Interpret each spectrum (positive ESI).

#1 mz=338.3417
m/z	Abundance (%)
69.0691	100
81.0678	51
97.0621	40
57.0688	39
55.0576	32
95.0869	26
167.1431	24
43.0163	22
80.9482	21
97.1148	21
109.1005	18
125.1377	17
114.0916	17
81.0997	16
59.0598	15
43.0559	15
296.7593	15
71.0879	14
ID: Ion formula probably C22H44NO+. Some main peaks are unassigned, so the spectrum may be mixed. tR 3.5 min.

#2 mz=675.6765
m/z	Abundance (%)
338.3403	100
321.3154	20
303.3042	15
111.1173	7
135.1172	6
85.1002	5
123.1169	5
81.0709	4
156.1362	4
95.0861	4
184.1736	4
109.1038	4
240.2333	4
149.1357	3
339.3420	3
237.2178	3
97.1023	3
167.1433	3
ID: Ion formula probably C44H87N2O2+. This scan alone may not settle the call. Estimated probability 0.78. tR 3.8 min.
Peaks: m/z 85.1002 C6H13+; m/z 95.0861 C7H11+; m/z 111.1173 C8H15+; m/z 123.1169 C9H15+; m/z 135.1172 C10H15+; m/z 303.3042 C22H39+; m/z 338.3403 C22H44NO+

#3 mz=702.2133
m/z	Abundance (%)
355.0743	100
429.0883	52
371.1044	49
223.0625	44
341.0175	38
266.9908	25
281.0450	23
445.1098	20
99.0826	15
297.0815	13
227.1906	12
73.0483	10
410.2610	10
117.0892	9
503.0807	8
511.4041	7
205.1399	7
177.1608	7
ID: Reads as siloxane background ion. This scan alone may not settle the call. Estimated probability 0.93. tR 3.8 min.

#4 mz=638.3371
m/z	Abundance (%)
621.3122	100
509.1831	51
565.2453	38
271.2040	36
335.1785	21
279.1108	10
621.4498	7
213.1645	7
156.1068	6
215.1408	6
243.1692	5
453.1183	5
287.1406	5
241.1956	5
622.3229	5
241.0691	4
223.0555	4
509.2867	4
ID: Ion formula probably C33H54NO7P2+. Estimated probability 0.59. tR 3.8 min.
Peaks: m/z 271.2040 C19H27O+; m/z 279.1108 C8H25O6P2+; m/z 335.1785 C26H23+; m/z 509.1831 C25H35O7P2+; m/z 565.2453 C29H43O7P2+ loss of C4H11N
Possible structures for C33H50O7P2 [M+NH4]+ (probability): CC(C)(C)c1ccc(OP2OCC3(CO2)COP(=O)(Oc2ccc(C(C)(C)C)cc2C(C)(C)C)OC3)c(C(C)(C)C)c1 (0.39); something else (0.61)

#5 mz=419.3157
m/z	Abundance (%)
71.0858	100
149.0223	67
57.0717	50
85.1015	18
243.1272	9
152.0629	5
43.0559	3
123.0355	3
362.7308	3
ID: Tentatively Diisononyl phthalate, CC(C)CCCCCCOC(=O)c1ccccc1C(=O)OCCCCCCC(C)C or a related isomer (C26H42O4, [M+H]+). This scan alone may not settle the call. Estimated probability 0.65. tR 3.8 min.
Peaks: m/z 71.0858 C5H11+; m/z 85.1015 C6H13+; m/z 149.0223 C8H5O3+
Possible structures for C26H42O4 [M+H]+ (probability): Diisononyl phthalate, CC(C)CCCCCCOC(=O)c1ccccc1C(=O)OCCCCCCC(C)C (0.65); Bis(3,5,5-trimethylhexyl) phthalate, CC(CCOC(=O)c1ccccc1C(=O)OCCC(C)CC(C)(C)C)CC(C)(C)C (0.07); something else (0.28)

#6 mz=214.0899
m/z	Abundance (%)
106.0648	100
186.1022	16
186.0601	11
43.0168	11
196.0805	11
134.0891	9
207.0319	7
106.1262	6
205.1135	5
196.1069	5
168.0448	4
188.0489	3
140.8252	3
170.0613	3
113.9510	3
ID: Tentative formulas, best first: C10H16NO2S+ (22% of fragment height). By mass alone: 106.0648 C7H8N+. tR 3.9 min.

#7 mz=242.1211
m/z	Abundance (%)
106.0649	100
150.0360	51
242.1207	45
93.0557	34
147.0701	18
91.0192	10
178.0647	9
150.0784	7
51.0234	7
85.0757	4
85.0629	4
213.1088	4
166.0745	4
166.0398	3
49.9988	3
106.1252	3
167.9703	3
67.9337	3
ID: Ion formula probably C12H20NO2S+. This scan alone may not settle the call. Estimated probability 0.76. tR 3.9 min.
Peaks: m/z 51.0234 C4H3+; m/z 106.0649 C7H8N+; m/z 242.1207 precursor

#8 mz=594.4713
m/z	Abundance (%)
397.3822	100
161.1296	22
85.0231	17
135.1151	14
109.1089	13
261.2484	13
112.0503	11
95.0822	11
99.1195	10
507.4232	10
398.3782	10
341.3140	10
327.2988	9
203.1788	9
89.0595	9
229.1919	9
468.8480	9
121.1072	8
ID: Ion formula probably C35H64NO6+. This scan alone may not settle the call. tR 4.1 min.

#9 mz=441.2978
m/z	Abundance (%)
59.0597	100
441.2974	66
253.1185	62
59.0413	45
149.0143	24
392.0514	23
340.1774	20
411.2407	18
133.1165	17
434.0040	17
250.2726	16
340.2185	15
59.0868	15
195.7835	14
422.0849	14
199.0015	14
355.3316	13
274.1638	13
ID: Ion formula probably C26H42NaO4+. Another ion of the same compound would help confirm this. Some main peaks are unassigned, so the spectrum may be mixed. tR 4.1 min.

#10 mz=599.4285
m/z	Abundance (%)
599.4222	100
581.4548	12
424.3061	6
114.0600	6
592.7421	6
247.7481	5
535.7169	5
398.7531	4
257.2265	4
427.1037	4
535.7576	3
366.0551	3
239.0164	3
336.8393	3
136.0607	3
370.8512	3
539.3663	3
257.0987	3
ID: Ion formula probably C35H60NaO6+. Another ion of the same compound would help confirm this. tR 4.1 min.

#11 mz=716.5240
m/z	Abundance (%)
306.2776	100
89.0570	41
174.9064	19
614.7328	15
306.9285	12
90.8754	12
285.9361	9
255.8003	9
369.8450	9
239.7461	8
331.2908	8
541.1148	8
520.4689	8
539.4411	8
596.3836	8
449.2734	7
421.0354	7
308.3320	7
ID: Ion formula probably C39H75NO8P+. Estimated probability 0.80. tR 4.3 min.
Peaks: m/z 306.2776 C20H36NO+; m/z 520.4689 C33H62NO3+; m/z 539.4411 C29H64O6P+
Possible structures for C39H74NO8P [M+H]+ (probability): LNAPE 16:0/N-18:2, CCCCCC=CCC=CCCCCCCCC(=O)NCCOP(=O)(O)OCC(O)COC(=O)CCCCCCCCCCCCCCC (0.14); CCCCCC=CCC=CCCCCCCCC(=O)NCCOP(=O)(O)OCC(COCCCCCCCCCCCCCC)OC(C)=O (0.08); CCCCCC=CCC=CCCCCCCCC(=O)NCCOP(=O)(O)OCC(COCCCCCCCCCCC(C)C)OC(=O)CC (0.06); something else (0.72)

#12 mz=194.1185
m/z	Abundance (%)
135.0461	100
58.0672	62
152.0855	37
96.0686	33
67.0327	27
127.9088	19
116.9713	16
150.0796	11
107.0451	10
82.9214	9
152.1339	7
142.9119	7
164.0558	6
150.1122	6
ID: Ion formula C11H16NO2+; adduct and structure open. This scan alone may not settle the call. Some main peaks are unassigned, so the spectrum may be mixed. tR 4.3 min.

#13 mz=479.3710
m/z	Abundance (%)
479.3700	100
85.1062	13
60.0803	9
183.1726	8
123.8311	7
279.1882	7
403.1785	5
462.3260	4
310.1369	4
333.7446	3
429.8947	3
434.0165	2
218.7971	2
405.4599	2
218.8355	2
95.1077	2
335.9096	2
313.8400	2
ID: Ion formula C27H52NaO5+; adduct and structure open. Another ion of the same compound would help confirm this. tR 4.3 min.

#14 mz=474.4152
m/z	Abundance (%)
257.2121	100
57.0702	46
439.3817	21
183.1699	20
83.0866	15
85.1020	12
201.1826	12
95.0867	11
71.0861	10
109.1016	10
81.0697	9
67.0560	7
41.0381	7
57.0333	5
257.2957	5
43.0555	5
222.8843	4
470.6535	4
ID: By mass alone: 81.0697 C6H9+, 57.0333 C3H5O+, 41.0381 C3H5+. tR 4.4 min.

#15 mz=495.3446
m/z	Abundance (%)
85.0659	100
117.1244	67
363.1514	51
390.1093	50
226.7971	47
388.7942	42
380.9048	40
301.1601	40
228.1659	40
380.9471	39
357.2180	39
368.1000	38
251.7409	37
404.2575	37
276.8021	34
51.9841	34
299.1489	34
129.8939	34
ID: Ion formula probably C27H52KO5+. Another ion of the same compound would help confirm this. Some main peaks are unassigned, so the spectrum may be mixed. tR 4.4 min.

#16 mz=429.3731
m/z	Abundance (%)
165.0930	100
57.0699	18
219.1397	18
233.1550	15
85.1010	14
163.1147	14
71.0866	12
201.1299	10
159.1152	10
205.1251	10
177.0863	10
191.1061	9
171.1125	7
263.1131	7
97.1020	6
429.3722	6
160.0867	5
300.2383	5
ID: Ion formula C29H49O2+; adduct and structure open. Some main peaks are unassigned, so the spectrum may be mixed. tR 4.4 min.

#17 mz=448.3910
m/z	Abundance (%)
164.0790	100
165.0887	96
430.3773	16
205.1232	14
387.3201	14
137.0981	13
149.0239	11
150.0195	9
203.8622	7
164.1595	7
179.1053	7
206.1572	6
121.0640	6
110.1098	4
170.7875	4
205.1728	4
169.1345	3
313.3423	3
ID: Mass differences fit H2O to 430.3773. By mass alone: 121.0640 C8H9O+. tR 4.4 min.

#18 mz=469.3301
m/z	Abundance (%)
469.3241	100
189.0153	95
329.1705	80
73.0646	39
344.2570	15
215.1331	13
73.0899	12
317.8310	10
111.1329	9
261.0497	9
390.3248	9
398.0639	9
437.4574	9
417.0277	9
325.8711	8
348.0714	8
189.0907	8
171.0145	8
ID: Tentative formulas, best first: C23H50O7P+ (45% of fragment height). By mass alone: 73.0646 C4H9O+. tR 4.5 min.

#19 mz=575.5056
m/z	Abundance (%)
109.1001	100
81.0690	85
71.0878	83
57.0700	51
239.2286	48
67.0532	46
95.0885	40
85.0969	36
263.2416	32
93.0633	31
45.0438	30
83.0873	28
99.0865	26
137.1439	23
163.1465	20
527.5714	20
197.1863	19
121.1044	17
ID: By mass alone: 57.0700 C4H9+. tR 4.5 min.

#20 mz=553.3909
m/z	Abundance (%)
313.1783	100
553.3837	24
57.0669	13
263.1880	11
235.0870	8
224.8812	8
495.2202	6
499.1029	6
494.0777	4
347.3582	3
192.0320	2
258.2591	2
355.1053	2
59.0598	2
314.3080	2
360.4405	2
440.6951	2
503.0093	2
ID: Ion formula probably C30H58NaO5S+. Another ion of the same compound would help confirm this. tR 4.6 min.

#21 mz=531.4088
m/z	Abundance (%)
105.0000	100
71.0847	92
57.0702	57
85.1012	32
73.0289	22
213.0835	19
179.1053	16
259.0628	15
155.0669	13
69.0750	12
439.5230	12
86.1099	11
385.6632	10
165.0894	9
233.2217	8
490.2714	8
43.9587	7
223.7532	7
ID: Ion formula probably C30H59O5S+. Estimated probability 0.66. tR 4.6 min.
Peaks: m/z 57.0702 C4H9+; m/z 71.0847 C5H11+; m/z 73.0289 C3H5O2+; m/z 85.1012 C6H13+; m/z 105.0000 C3H5O2S+; m/z 165.0894 C10H13O2+; m/z 179.1053 C11H15O2+
Possible structures for C30H58O5S [M+H]+ (probability): Didodecyl 3,3'-sulphinylbispropionate, CCCCCCCCCCCCOC(=O)CC[S+]([O-])CCC(=O)OCCCCCCCCCCCC (0.28); CCCCCCCCCCCCOC(=O)CCSCCC(=O)OCCCCCCCCCCCCO (in silico) (0.03); something else (0.69)

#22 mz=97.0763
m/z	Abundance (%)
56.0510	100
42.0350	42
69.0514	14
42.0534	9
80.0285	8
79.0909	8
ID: Ion formula C5H9N2+; adduct and structure open. This scan alone may not settle the call. Some main peaks are unassigned, so the spectrum may be mixed. tR 4.8 min.

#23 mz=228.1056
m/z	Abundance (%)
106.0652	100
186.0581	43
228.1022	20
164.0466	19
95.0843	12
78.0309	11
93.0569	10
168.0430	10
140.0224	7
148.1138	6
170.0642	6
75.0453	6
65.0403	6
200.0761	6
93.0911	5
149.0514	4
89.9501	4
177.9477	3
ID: Ion formula probably C11H18NO2S+. The call may need more than this one scan. Estimated probability 0.79. tR 4.8 min.
Peaks: m/z 95.0843 C7H11+; m/z 106.0652 C7H8N+; m/z 186.0581 C8H12NO2S+ loss of C3H6; m/z 228.1022 precursor

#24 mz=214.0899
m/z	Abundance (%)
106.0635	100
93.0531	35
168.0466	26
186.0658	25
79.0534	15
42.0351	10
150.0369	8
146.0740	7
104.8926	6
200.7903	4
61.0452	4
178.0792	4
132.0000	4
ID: Ion formula probably C10H16NO2S+. The call may need more than this one scan. Some main peaks are unassigned, so the spectrum may be mixed. tR 4.8 min.

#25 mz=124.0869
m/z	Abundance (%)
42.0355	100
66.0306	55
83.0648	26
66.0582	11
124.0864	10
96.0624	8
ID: Ion formula probably C6H10N3+. This scan alone may not settle the call. Some main peaks are unassigned, so the spectrum may be mixed. tR 4.9 min.

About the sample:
Organism or sample type: Mus musculus
Method: Q-TOF positive mode, MS/MS, CSH column
Title: Metabolomics Workbench ST000321 - GNPS - Effects of LGG on current drinkers gut metabolism
Tags: Metabolomics Workbench, ST000321, Metabolomics
Repository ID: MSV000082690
